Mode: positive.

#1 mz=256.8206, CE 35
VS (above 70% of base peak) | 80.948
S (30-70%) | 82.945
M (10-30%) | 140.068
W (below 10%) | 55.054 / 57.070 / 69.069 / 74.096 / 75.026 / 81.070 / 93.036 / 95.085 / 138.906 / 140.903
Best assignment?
Reads as inorganic or metal-containing ion. Elutes at 66 s.

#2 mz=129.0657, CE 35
VS (above 70% of base peak) | 83.060 [C4H7N2+ loss of CH2O2]
M (10-30%) | 56.049 [C3H6N+ loss of C2H3NO2]
W (below 10%) | 41.038 / 55.054 / 69.070 / 129.065 [C5H9N2O2+ (precursor)]
Identity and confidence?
Ion C5H9N2O2+, likely [M+H]+ of C5H8N2O2; structure open. Elutes at 66 s.

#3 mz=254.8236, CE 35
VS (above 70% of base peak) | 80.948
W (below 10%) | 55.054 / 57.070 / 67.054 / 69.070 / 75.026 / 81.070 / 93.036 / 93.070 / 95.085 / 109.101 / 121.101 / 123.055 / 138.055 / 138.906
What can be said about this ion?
Reads as salt cluster ion (Cl4Na5+). Elutes at 67 s.

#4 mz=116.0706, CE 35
VS (above 70% of base peak) | 70.065 [C4H8N+ pyrrolinium (proline/pyrrolidine immonium)]
W (below 10%) | 116.070 [C5H10NO2+ (precursor)]
Which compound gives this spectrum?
[M+H]+ of C5H9NO2: Proline, O=C(O)C1CCCN1. A better scan would help confirm this. Elutes at 68 s.
Structure candidates for C5H9NO2 [M+H]+, most likely first: Proline, O=C(O)C1CCCN1 90%; not listed 10%

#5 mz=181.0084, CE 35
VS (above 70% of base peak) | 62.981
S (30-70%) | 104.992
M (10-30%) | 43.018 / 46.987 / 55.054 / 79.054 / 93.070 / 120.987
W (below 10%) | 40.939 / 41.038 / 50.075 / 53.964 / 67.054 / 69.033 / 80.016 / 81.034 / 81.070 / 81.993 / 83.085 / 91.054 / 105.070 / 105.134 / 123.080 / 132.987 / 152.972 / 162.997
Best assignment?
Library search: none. No formula scored well. Losses from the precursor: C2H4O2 to 120.987. Small ions: 81.034 C5H5O+. Elutes at 68 s.

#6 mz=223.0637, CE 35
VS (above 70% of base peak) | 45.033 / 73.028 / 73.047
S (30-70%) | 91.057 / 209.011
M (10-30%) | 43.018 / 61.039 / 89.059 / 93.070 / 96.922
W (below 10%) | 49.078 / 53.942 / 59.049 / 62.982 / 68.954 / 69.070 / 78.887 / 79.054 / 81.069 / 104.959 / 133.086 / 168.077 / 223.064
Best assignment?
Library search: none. No formula scored well. Small ions: 133.086 C6H13O3+, 93.070 C7H9+, 89.059 C4H9O2+, 81.069 C6H9+, 79.054 C6H7+, 73.028 C3H5O2+, 69.070 C5H9+, 59.049 C3H7O+, 45.033 C2H5O+, 43.018 C2H3O+. Often a marker: 89.059 (polyethylene glycol unit); isomers are possible. Elutes at 68 s.

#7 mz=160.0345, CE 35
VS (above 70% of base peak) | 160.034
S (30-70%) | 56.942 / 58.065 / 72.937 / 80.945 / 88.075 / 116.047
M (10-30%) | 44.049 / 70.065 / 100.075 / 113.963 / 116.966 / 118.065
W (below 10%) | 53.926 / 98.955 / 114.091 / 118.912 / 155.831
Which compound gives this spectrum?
Reads as inorganic or metal-containing ion. A better scan would help confirm this. Elutes at 69 s.

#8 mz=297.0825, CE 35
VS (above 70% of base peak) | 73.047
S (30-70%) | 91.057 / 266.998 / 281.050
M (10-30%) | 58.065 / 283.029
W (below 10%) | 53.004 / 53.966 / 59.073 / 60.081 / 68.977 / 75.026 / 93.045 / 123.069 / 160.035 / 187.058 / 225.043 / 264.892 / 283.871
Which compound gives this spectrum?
Reads as iron adduct ion (FeC10H25O4S+). Elutes at 71 s.

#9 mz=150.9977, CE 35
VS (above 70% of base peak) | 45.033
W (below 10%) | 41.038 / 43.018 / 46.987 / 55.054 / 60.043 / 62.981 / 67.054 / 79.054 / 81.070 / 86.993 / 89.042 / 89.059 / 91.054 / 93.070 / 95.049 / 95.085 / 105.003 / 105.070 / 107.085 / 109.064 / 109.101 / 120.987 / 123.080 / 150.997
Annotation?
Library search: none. No formula scored well. Elutes at 71 s.

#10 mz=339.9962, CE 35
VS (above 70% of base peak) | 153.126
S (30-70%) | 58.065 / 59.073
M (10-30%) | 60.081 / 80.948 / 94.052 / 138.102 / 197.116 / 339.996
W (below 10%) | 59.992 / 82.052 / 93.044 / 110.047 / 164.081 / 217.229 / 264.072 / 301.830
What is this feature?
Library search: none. Formula candidates: C9H15BrN3O4S+, score 0.08. Small ions: 138.102 C7H12N3+, 93.044 C5H5N2+, 60.081 C3H10N+, 58.065 C3H8N+. Elutes at 72 s.

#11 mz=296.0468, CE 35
VS (above 70% of base peak) | 58.065 [C3H8N+]
S (30-70%) | 59.073 / 60.081 [C3H10N+] / 152.118 [C8H14N3+] / 296.046 [C10H15KN3O3S+ (precursor)]
M (10-30%) | 66.034 [C4H4N+] / 93.044 [C5H5N2+] / 109.039 [C5H5N2O+] / 192.983 [C6H6KN2OS+] / 252.056 [C9H15KN3OS+ loss of CO2]
W (below 10%) | 56.049 / 81.045 / 82.028 [C4H4NO+] / 86.006 [C3H4NS+] / 94.052 / 108.032 / 111.055 [C5H7N2O+] / 113.107 / 129.021 / 136.087 / 137.095 / 153.125 / 168.113 [C8H14N3O+] / 172.090 / 175.017 [C5H7N2O3S+] / 180.124 / 208.978 / 278.036
What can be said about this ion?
Ion C10H15KN3O3S+, likely [M+K]+ of C10H15N3O3S; structure open. This ion alone may not settle the call. Elutes at 72 s.

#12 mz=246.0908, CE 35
VS (above 70% of base peak) | 67.041 / 125.016 [C5H5N2S+]
S (30-70%) | 60.081 [C3H10N+] / 143.027 [C5H7N2OS+]
M (10-30%) | 98.006 [C4H4NS+] / 202.100 [C8H16N3OS+ loss of CO2]
W (below 10%) | 44.049 / 58.065 / 59.031 / 71.990 / 73.047 / 80.948 / 82.945 / 91.057 / 99.014 / 113.016 / 113.107 / 114.066 / 126.024 / 159.022 / 184.090 / 246.090 [C9H16N3O3S+ (precursor)]
Best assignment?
[M]+ of C9H16N3O3S; a weak lead is C[N+](C)(C)C(Cc1cnc(SO)[nH]1)C(=O)O or something close to it. Elutes at 72 s.
Structure candidates, most likely first: C[N+](C)(C)C(C(=O)[O-])C(O)c1c[nH]c(=S)[nH]1 as [M+H]+ 27%; C[N+](C)(C)C(Cc1cnc(SO)[nH]1)C(=O)O as [M]+ 21%; not listed 52%

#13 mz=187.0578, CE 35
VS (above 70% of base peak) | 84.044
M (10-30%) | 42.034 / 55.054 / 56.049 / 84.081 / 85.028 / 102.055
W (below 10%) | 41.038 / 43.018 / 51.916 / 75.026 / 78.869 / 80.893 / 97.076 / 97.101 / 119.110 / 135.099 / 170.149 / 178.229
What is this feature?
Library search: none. No formula scored well. Small ions: 85.028 C4H5O2+, 84.044 C4H6NO+, 56.049 C3H6N+, 55.054 C4H7+, 43.018 C2H3O+, 42.034 C2H4N+, 41.038 C3H5+. Often a marker: 84.044 (glutamate or glutamine fragment); isomers are possible. Elutes at 72 s.

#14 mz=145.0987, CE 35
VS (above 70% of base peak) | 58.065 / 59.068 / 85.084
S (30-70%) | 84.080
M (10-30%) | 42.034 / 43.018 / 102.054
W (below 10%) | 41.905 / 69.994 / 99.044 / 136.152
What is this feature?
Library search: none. No formula scored well. Small ions: 99.044 C5H7O2+, 84.080 C5H10N+, 58.065 C3H8N+, 43.018 C2H3O+, 42.034 C2H4N+. Often a marker: 84.080 (lysine or pipecolate immonium); isomers are possible. The spectrum may be mixed. Elutes at 74 s.

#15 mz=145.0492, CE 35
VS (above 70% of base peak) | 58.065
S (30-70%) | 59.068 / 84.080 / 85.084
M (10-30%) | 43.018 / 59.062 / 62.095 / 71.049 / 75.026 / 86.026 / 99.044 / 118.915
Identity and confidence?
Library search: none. No formula scored well. Small ions: 99.044 C5H7O2+, 71.049 C4H7O+, 43.018 C2H3O+. The spectrum may be mixed. Elutes at 75 s.

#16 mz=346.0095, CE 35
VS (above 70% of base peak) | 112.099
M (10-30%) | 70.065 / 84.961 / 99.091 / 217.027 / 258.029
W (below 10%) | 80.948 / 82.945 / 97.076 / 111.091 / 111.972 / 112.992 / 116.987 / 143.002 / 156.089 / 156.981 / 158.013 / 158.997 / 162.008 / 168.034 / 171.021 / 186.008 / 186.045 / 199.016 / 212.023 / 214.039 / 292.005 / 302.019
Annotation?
Reads as metal adduct ion. Elutes at 76 s.

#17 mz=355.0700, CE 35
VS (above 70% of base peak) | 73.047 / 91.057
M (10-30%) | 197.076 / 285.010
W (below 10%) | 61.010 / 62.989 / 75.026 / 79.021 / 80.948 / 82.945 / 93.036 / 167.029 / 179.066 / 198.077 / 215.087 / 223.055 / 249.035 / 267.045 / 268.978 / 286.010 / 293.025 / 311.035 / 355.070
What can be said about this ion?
Reads as siloxane background ion. Elutes at 77 s.

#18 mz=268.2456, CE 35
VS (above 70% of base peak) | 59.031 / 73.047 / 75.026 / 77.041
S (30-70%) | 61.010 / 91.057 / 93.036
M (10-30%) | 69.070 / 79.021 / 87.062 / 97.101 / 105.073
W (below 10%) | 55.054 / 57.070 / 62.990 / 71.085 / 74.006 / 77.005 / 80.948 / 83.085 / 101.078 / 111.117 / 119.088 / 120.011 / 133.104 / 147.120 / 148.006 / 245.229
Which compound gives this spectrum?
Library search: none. No formula scored well. Small ions: 55.054 C4H7+. Elutes at 77 s.

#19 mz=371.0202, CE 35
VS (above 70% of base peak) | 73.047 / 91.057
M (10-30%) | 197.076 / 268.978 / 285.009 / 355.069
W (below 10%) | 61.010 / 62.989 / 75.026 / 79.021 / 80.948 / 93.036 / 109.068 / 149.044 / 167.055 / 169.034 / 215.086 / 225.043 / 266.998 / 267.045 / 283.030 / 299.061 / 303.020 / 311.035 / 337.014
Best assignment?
Reads as siloxane background ion. The spectrum may be mixed. Elutes at 78 s.

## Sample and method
Organism: Homo sapiens
Acquired on: Thermo Orbitrap Fusion Lumos Tribrid
Sample metadata: treatment: CD19 CAR T cell therapy; method: reversed-phase positive; material: bone marrow serum; clinical group: leukemia, long-term responder to CD19 CAR T therapy; time: day 28 after CAR T infusion; outcome: Long-term responders
Title: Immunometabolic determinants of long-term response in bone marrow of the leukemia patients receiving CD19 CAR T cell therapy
